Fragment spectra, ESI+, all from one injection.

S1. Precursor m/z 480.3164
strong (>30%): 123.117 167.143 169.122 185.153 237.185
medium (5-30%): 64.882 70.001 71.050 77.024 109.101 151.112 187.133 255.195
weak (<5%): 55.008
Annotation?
Likely formula C23H42O9 ([M+NH4]+, ion C23H46NO9+). A better scan would help confirm this. Estimated probability 0.88. Elutes at 4.3 min.
Peak assignments: 71.050 C4H7O+; 77.024 C2H5O3+; 109.101 C8H13+; 123.117 C9H15+; 151.112 C10H15O+; 167.143 C11H19O+; 169.122 C10H17O2+; 185.153 C11H21O2+; 187.133 C10H19O3+; 237.185 C15H25O2+; 255.195 C15H27O3+

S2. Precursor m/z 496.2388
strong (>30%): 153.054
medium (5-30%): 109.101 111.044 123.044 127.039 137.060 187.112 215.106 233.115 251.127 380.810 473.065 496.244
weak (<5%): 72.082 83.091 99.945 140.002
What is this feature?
Likely formula C21H34O12 ([M+NH4]+, ion C21H38NO12+). A better scan would help confirm this. Estimated probability 0.83. Elutes at 4.3 min.
Peak assignments: 109.101 C8H13+; 111.044 C6H7O2+; 123.044 C7H7O2+; 127.039 C6H7O3+; 137.060 C8H9O2+; 153.054 C8H9O3+; 187.112 C13H15O+; 215.106 C14H15O2+; 251.127 C14H19O4+; 496.244 precursor

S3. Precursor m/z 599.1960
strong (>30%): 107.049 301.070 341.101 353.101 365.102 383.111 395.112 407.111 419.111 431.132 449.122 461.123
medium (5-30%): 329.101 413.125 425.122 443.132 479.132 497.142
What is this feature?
[M+H]+ of C27H34O15; best candidate, uncertain: Phloretin + C-Hex, C-Hex, O=C(CCc1ccc(O)cc1)c1c(O)c(C2OC(CO)C(O)C(O)C2O)c(O)c(C2OC(CO)C(O)C(O)C2O)c1O. Elutes at 4.4 min.

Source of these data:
Organism: Aglaonema commutatum
Acquired on: Orbitrap Fusion
Sample: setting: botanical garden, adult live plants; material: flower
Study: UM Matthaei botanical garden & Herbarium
Keywords: Plant peptides
